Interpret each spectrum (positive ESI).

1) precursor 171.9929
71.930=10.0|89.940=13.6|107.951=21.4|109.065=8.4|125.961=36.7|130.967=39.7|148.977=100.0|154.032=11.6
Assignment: Reads as inorganic or metal-containing ion. Confidence 0.80. Retention time: 2.9 min.

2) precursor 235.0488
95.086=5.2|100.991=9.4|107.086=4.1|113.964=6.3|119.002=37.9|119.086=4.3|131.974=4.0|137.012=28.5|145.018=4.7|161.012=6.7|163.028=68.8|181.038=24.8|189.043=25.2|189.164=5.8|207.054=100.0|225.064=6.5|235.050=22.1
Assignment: Reads as metal adduct ion. Confidence 0.90. Retention time: 2.9 min.

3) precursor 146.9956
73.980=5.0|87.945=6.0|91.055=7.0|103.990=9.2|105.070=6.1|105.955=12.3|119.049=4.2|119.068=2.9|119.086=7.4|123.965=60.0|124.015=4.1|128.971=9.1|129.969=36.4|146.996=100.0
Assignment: Ion formula probably C4H4ClN2O2+. Retention time: 2.9 min.

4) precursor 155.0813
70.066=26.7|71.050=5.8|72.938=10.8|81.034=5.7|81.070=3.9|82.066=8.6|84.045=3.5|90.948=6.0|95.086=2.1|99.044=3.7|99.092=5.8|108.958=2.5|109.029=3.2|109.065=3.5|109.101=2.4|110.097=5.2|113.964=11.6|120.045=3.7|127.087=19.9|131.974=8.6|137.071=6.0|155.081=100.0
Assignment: Likely Cyclo-prolylglycine, O=C1NCC(=O)N2CCCC12 or a close isomer (C7H10N2O2, [M+H]+). Likely class: Carboxylic acids and derivatives. Confidence 0.83. Retention time: 2.9 min.
Peaks:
  70.066: C4H8N+
  71.050: C4H7O+
  81.034: C5H5O+
  81.070: C6H9+
  82.066: C5H8N+
  84.045: C4H6NO+
  99.044: C5H7O2+
  99.092: C5H11N2+
  109.029: C6H5O2+
  120.045: C7H6NO+
  127.087: C6H11N2O+
  137.071: C7H9N2O+
  155.081: precursor
Possible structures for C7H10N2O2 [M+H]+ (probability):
  Cyclo-prolylglycine, O=C1NCC(=O)N2CCCC12, p=0.83
  other, p=0.17

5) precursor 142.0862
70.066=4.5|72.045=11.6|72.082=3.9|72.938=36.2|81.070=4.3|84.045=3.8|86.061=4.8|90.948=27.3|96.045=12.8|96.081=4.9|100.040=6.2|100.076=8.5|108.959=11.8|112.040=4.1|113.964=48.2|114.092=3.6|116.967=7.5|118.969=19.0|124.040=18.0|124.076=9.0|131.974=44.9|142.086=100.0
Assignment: Ion formula probably C7H12NO2+. Much of the strong signal is not assigned to this ion. Retention time: 3.0 min.

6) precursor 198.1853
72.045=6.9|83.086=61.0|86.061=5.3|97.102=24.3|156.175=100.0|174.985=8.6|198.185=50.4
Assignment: Likely formula C12H23NO ([M+H]+, ion C12H24NO+). Confidence 0.86. Retention time: 3.1 min.
Peaks:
  72.045: C3H6NO+
  83.086: C6H11+
  86.061: C4H8NO+
  97.102: C7H13+
  156.175: C10H22N+
  198.185: precursor

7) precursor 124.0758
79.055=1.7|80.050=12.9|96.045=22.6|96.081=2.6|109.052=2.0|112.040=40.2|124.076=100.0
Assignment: The ion is C7H10NO+. Retention time: 3.1 min.

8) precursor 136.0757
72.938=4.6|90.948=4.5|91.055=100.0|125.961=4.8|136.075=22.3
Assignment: The ion is C8H10NO+. This scan alone may not settle the call. Confidence 0.98. Retention time: 3.1 min.
Peaks:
  91.055: C7H7+
  136.075: precursor

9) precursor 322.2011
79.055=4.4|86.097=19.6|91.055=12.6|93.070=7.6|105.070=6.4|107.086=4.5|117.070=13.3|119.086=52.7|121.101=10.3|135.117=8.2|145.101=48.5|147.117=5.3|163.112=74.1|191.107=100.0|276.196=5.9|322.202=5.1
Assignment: Tentatively CFA-L-isoleucine, CCC1C=C(C(=O)NC(C(=O)O)C(C)CC)C2CCC(=O)C2C1 or a related isomer (C18H27NO4, [M+H]+). Likely class: Carboxylic acids and derivatives. Confidence 0.54. Retention time: 3.2 min.
Peaks:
  79.055: C6H7+
  86.097: C5H12N+
  91.055: C7H7+
  93.070: C7H9+
  105.070: C8H9+
  107.086: C8H11+
  117.070: C9H9+
  119.086: C9H11+
  121.101: C9H13+
  135.117: C10H15+
  145.101: C11H13+
  147.117: C11H15+
  163.112: C11H15O+
  191.107: C12H15O2+
  276.196: C17H26NO2+
  322.202: precursor
Possible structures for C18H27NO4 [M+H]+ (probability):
  CFA-L-isoleucine, CCC1C=C(C(=O)NC(C(=O)O)C(C)CC)C2CCC(=O)C2C1, p=0.54
  other, p=0.46

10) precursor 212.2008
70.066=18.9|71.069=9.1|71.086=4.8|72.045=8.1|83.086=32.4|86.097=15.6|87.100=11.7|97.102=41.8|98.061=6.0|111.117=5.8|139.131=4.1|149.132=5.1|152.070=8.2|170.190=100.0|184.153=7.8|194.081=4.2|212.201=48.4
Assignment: Likely formula C13H25NO ([M+H]+, ion C13H26NO+). Confidence 0.81. Retention time: 3.2 min.
Peaks:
  70.066: C4H8N+
  71.086: C5H11+
  72.045: C3H6NO+
  83.086: C6H11+
  86.097: C5H12N+
  97.102: C7H13+
  98.061: C5H8NO+
  111.117: C8H15+
  149.132: C11H17+
  170.190: C11H24N+
  212.201: precursor

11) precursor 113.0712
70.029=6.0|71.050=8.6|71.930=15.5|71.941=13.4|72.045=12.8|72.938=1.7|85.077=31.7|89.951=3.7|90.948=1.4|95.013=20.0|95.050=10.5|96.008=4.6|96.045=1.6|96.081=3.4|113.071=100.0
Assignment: Ion formula probably C5H9N2O+. Retention time: 3.2 min.

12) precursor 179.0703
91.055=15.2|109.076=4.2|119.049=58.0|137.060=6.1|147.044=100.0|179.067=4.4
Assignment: [M+H]+ of C10H10O3; best candidate, uncertain: Methyl 4-hydroxycinnamate, COC(=O)C=Cc1ccc(O)cc1. Confidence 0.64. Retention time: 3.2 min.
Peaks:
  91.055: C7H7+
  119.049: C8H7O+
  137.060: C8H9O2+
  147.044: C9H7O2+
Possible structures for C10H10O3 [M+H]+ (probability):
  Methyl 4-hydroxycinnamate, COC(=O)C=Cc1ccc(O)cc1, p=0.64
  methyl (2E)-3-(3-hydroxyphenyl)acrylate, COC(=O)C=Cc1cccc(O)c1, p=0.04
  other, p=0.32

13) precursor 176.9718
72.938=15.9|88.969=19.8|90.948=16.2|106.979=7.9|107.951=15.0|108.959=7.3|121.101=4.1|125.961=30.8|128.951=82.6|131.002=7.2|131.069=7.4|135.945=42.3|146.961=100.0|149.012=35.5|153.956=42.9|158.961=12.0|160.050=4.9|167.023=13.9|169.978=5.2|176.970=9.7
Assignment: Reads as inorganic or metal-containing ion. Confidence 0.80. Retention time: 3.2 min.

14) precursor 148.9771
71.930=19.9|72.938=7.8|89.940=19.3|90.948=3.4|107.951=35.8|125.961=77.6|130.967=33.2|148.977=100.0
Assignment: Reads as inorganic or metal-containing ion. Confidence 0.80. Retention time: 3.2 min.

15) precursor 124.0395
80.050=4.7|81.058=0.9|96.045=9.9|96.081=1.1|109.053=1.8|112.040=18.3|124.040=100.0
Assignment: Likely formula C6H5NO2 ([M+H]+, ion C6H6NO2+). Confidence 0.78. Retention time: 3.2 min.
Peaks:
  80.050: C5H6N+
  96.045: C5H6NO+
  124.040: precursor

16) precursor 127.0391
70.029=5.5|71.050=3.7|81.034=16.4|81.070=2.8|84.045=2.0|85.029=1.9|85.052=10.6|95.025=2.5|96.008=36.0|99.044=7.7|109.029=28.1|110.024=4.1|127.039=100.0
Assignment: The ion is C6H7O3+. Retention time: 3.3 min.

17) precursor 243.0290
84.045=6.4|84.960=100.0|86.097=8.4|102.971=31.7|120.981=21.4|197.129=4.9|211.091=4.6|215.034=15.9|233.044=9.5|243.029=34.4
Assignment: Neutral losses: CO to 215.034. Low-mass fragments fit 84.045 C4H6NO+. Formula: undetermined. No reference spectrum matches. Retention time: 3.3 min.

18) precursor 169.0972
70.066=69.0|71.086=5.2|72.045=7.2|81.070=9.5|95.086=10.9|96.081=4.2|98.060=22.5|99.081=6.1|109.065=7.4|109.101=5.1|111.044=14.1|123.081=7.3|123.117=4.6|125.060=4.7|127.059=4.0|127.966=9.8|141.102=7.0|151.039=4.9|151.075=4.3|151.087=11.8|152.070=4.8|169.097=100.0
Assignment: Likely Cyclo(-Ala-Pro), CC1N=C(O)C2CCCN2C1=O (C8H12N2O2, [M+H]+). Confidence 0.72. Retention time: 3.3 min.
Peaks:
  70.066: C4H8N+ pyrrolinium (proline/pyrrolidine immonium)
  71.086: C5H11+
  72.045: C3H6NO+
  81.070: C6H9+
  95.086: C7H11+
  96.081: C6H10N+
  98.060: C5H8NO+
  99.081: C6H11O+
  109.065: C7H9O+
  111.044: C6H7O2+
  125.060: C7H9O2+
  141.102: C7H13N2O+
  151.087: C8H11N2O+
  152.070: C8H10NO2+
  169.097: precursor
Possible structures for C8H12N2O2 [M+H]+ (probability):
  Cyclo(-Ala-Pro), CC1N=C(O)C2CCCN2C1=O, p=0.72
  3-methyl-6-prop-1-en-2-ylpiperazine-2,5-dione, C=C(C)C1NC(=O)C(C)NC1=O, p=0.04
  other, p=0.24

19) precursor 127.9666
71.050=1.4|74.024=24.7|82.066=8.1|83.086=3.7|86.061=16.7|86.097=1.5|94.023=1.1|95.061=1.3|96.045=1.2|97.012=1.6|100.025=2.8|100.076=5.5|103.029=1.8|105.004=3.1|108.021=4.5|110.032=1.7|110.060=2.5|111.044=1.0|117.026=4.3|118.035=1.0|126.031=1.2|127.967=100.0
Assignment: Formula: undetermined. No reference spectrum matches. Retention time: 3.3 min.

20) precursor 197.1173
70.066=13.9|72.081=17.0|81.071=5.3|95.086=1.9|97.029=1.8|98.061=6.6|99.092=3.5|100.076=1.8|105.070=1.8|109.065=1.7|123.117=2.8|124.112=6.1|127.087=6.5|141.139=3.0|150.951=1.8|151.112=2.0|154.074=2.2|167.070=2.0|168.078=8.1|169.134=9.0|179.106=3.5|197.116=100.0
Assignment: Neutral losses: CH2O2 to 151.112, C2H2O3 to 123.117. Low-mass fragments fit 151.112 C10H15O+, 127.087 C6H11N2O+, 124.112 C8H14N+, 123.117 C9H15+, 109.065 C7H9O+, 105.070 C8H9+, 97.029 C5H5O2+, 95.086 C7H11+. Formula: undetermined. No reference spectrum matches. Retention time: 3.3 min.

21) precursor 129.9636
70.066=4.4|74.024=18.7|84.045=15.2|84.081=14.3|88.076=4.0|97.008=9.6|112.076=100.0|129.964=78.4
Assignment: Formula: undetermined. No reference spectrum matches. Retention time: 3.3 min.

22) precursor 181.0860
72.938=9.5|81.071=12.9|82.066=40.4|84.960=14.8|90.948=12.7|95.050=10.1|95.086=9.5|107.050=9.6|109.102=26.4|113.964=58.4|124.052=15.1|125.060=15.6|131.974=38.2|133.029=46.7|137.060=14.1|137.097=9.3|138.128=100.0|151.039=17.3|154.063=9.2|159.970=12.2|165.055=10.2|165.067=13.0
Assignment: Likely formula C10H12O3 ([M+H]+, ion C10H13O3+). Much of the strong signal is not assigned to this ion. Retention time: 3.3 min.

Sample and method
MS platform: Q Exactive
Extract: ethyl acetate
Run type: medium control
Medium: OBA agar
Title: Streptomyces scabiei 87.22 MYMm/YMSm/OBA positive and negative ionization mode
Tags: plant pathogen Streptomyces scabiei
